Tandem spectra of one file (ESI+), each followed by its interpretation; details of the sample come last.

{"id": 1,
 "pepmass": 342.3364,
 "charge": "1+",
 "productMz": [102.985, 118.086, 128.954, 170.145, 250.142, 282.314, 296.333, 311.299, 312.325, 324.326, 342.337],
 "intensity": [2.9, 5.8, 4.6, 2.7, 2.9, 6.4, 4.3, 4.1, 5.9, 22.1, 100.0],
 "ann": ["", "C5H12NO2+", "", "", "", "C19H40N+", "", "", "C20H42NO+", "C21H42NO+", "C21H44NO2+ (precursor)"]}
Annotation: C21H44NO2+; most likely C21H43NO2 as [M+H]+. No structure assigned. Estimated probability 0.79. Observed at 30.4 min.

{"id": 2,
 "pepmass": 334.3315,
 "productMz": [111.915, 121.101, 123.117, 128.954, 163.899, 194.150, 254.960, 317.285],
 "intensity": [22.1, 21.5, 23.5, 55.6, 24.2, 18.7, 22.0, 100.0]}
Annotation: By mass alone: 123.117 C9H15+, 121.101 C9H13+. Observed at 28.8 min.

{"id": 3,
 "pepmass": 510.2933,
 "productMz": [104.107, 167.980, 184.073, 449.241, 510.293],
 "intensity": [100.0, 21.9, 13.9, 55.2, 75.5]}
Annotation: By mass alone: 104.107 C5H14NO+. Candidate ion formulas, none certain: C27H41N3NaO5+, score 0.14. Observed at 27.0 min.

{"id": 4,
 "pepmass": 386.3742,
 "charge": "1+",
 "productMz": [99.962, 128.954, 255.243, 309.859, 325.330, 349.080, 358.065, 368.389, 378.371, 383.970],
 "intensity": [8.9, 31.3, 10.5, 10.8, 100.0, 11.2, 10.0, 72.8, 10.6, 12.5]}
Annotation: Ion formula probably C22H48N3O2+. A better scan would help confirm this. Observed at 28.0 min.

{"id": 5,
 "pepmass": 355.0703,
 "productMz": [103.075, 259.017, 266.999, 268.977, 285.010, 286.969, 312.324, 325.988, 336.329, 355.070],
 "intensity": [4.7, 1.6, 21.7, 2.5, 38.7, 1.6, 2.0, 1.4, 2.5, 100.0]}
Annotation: Reads as siloxane background ion. Estimated probability 0.95. Observed at 30.9 min.

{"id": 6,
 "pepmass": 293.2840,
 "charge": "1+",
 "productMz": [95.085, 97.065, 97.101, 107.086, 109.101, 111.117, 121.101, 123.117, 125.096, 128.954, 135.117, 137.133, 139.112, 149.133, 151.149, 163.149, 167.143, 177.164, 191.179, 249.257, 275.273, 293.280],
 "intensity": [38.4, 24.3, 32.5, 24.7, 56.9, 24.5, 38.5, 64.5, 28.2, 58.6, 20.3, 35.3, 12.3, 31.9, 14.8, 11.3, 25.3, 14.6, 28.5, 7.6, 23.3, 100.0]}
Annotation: Losses from the precursor: H2O to 275.273. By mass alone: 167.143 C11H19O+, 163.149 C12H19+, 151.149 C11H19+, 149.133 C11H17+, 139.112 C9H15O+, 137.133 C10H17+, 135.117 C10H15+, 125.096 C8H13O+, 123.117 C9H15+, 121.101 C9H13+, 111.117 C8H15+, 109.101 C8H13+, 107.086 C8H11+, 97.101 C7H13+, 97.065 C6H9O+, 95.085 C7H11+. Observed at 27.6 min.

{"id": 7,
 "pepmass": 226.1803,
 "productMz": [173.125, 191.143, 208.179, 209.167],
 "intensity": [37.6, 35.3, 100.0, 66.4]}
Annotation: Ion formula C13H24NO2+; adduct and structure open. A better scan would help confirm this. Much of the strong signal is not assigned to this ion. Observed at 27.9 min.

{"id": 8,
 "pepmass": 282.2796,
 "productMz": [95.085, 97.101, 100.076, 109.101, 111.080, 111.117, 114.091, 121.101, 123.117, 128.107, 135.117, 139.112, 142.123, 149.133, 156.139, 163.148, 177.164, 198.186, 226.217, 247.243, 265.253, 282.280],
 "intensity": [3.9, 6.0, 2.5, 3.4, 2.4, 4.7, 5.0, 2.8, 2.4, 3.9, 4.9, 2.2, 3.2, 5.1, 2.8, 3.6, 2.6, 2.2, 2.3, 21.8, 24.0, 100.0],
 "ann": ["C7H11+", "C7H13+", "C5H10NO+", "C8H13+", "C7H11O+", "C8H15+", "C6H12NO+", "C9H13+", "C9H15+", "C7H14NO+", "C10H15+", "C9H15O+", "C8H16NO+", "C11H17+", "C9H18NO+", "", "", "C12H24NO+", "C14H28NO+", "C18H31+", "C18H33O+", "C18H36NO+ (precursor)"]}
Annotation: A weak lead: FA 18:1 amide, C18H35NO, [M+H]+. Estimated probability 0.55. Observed at 29.5 min.

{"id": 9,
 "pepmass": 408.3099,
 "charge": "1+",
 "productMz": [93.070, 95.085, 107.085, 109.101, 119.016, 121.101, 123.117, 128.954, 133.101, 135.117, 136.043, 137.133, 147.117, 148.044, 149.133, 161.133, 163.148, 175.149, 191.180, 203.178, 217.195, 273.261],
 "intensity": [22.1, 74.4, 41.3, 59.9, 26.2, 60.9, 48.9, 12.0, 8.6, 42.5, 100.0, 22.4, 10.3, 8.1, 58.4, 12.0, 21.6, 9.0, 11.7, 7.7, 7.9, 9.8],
 "ann": ["C7H9+", "C7H11+", "C8H11+", "C8H13+", "", "C9H13+", "C9H15+", "", "C10H13+", "C10H15+", "", "C10H17+", "C11H15+", "", "C11H17+", "C12H17+", "C12H19+", "", "C14H23+", "", "C16H25+", ""]}
Annotation: Ion formula probably C24H42NO4+. A better scan would help confirm this. Estimated probability 0.74. Observed at 27.8 min.

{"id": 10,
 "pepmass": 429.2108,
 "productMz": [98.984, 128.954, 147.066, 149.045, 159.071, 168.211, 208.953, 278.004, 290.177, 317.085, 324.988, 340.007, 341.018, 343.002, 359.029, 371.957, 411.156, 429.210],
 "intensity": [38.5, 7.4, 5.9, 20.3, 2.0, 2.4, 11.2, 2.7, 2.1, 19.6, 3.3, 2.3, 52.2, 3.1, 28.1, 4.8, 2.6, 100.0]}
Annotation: Reads as siloxane background ion. Estimated probability 0.95. Observed at 30.2 min.

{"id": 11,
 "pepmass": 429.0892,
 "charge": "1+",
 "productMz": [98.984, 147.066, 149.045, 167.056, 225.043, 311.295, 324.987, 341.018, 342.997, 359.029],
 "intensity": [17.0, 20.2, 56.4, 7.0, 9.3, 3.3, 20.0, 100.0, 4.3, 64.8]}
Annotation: Reads as siloxane background ion. Estimated probability 0.95. Observed at 26.9 min.

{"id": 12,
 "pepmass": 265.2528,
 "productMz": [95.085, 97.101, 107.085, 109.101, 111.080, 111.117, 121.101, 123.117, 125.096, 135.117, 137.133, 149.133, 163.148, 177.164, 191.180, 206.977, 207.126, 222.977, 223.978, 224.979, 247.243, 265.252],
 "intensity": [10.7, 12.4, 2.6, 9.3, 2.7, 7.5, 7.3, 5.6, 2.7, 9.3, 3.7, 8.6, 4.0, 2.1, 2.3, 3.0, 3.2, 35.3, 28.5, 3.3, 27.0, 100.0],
 "ann": ["C7H11+", "C7H13+", "C8H11+", "C8H13+", "C7H11O+", "C8H15+", "C9H13+", "C9H15+", "C8H13O+", "C10H15+", "C10H17+", "C11H17+", "C12H19+", "C13H21+", "C14H23+", "", "", "", "", "", "C18H31+", "C18H33O+ (precursor)"]}
Annotation: Ion formula C18H33O+; adduct and structure open. Likely class: Fatty Acyls. Estimated probability 1.00. Observed at 28.4 min.

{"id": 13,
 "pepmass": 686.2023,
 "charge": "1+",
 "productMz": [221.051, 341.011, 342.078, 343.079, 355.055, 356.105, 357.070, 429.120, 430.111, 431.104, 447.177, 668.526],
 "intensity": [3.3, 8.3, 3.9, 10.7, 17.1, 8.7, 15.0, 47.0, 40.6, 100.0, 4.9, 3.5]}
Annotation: Reads as siloxane background ion. A better scan would help confirm this. Estimated probability 0.93. Observed at 27.9 min.

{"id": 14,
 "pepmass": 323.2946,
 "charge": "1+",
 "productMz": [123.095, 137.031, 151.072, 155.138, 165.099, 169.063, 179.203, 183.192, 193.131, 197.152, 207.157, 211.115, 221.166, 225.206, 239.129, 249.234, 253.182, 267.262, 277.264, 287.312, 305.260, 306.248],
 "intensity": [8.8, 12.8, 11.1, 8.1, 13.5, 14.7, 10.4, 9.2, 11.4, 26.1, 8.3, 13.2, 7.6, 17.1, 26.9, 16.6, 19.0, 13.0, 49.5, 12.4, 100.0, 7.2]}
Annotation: Ion formula C21H39O2+; adduct and structure open. A better scan would help confirm this. Much of the strong signal is not assigned to this ion. Observed at 27.6 min.

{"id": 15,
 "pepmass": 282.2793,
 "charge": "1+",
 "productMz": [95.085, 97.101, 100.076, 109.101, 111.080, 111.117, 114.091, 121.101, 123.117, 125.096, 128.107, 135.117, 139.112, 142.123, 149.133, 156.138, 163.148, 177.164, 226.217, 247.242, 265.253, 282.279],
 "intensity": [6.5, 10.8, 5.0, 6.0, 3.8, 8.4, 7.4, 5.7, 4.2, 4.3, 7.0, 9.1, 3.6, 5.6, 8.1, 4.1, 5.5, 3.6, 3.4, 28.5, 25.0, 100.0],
 "ann": ["C7H11+", "C7H13+", "C5H10NO+", "C8H13+", "C7H11O+", "C8H15+", "C6H12NO+", "C9H13+", "C9H15+", "C8H13O+", "C7H14NO+", "C10H15+", "C9H15O+", "C8H16NO+", "C11H17+", "C9H18NO+", "", "", "C14H28NO+", "C18H31+", "C18H33O+", "C18H36NO+ (precursor)"]}
Annotation: A weak lead: FA 18:1 amide, C18H35NO, [M+H]+. Estimated probability 0.61. Observed at 26.4 min.

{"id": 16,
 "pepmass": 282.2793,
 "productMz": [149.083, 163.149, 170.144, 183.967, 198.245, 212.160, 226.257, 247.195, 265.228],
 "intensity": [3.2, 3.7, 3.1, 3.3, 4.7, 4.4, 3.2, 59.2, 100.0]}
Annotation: Ion formula probably C18H36NO+. Much of the strong signal is not assigned to this ion. Observed at 28.5 min.

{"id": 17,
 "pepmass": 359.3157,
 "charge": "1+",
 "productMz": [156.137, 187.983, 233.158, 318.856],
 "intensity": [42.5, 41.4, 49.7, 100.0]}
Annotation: Ion formula probably C21H43O4+. A better scan would help confirm this. Observed at 31.0 min.

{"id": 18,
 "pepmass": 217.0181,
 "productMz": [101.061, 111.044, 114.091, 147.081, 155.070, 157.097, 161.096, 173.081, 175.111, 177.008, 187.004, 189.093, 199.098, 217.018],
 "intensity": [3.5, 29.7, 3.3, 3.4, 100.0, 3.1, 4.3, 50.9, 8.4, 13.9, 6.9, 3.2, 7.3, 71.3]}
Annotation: By mass alone: 111.044 C6H7O2+. Observed at 27.0 min.

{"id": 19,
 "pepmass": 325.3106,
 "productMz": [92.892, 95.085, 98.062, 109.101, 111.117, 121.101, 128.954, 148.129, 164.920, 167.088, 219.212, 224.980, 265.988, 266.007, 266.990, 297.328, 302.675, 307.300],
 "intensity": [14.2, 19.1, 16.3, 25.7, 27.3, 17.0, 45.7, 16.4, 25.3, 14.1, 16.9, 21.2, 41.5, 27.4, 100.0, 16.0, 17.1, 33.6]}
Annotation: Ion formula probably C21H41O2+. A better scan would help confirm this. Observed at 30.2 min.

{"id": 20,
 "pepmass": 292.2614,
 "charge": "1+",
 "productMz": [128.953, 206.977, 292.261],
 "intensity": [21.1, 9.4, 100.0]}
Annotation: Ion formula probably C17H35NNaO+. This ion alone may not settle the call. Observed at 27.7 min.

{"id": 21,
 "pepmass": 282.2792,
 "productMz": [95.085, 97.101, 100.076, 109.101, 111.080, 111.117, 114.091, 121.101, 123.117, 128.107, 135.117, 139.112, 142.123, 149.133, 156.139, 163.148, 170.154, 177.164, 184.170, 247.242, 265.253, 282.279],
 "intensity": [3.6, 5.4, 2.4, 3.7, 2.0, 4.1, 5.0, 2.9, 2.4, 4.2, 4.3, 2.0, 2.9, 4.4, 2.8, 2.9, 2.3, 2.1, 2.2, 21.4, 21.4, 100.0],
 "ann": ["C7H11+", "C7H13+", "C5H10NO+", "C8H13+", "C7H11O+", "C8H15+", "C6H12NO+", "C9H13+", "C9H15+", "C7H14NO+", "C10H15+", "C9H15O+", "C8H16NO+", "C11H17+", "C9H18NO+", "", "C10H20NO+", "", "C11H22NO+", "C18H31+", "C18H33O+", "C18H36NO+ (precursor)"]}
Annotation: A weak lead: FA 18:1 amide, C18H35NO, [M+H]+. Estimated probability 0.57. Observed at 27.4 min.

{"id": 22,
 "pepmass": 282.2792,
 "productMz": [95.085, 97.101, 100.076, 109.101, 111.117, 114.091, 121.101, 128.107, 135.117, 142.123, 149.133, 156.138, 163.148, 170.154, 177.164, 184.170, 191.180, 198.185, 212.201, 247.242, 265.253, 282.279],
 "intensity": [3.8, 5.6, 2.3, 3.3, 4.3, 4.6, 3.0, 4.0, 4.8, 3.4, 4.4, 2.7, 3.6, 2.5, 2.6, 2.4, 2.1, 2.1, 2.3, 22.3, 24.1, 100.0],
 "ann": ["C7H11+", "C7H13+", "C5H10NO+", "C8H13+", "C8H15+", "C6H12NO+", "C9H13+", "C7H14NO+", "C10H15+", "C8H16NO+", "C11H17+", "C9H18NO+", "", "C10H20NO+", "", "C11H22NO+", "", "C12H24NO+", "C13H26NO+", "C18H31+", "C18H33O+", "C18H36NO+ (precursor)"]}
Annotation: A weak lead: FA 18:1 amide, C18H35NO, [M+H]+. Estimated probability 0.61. Observed at 30.6 min.

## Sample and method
Source: Homo sapiens
Instrument: LTQ Orbitrap Velos
Study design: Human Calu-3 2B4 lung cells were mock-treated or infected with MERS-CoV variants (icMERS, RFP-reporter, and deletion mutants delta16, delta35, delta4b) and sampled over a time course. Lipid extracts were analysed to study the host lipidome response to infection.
Sample metadata: time: 0 hours; material: Calu-3 2B4 cells; method: lipidomics, positive mode; treatment: MERS-CoV delta16 mutant infection
Data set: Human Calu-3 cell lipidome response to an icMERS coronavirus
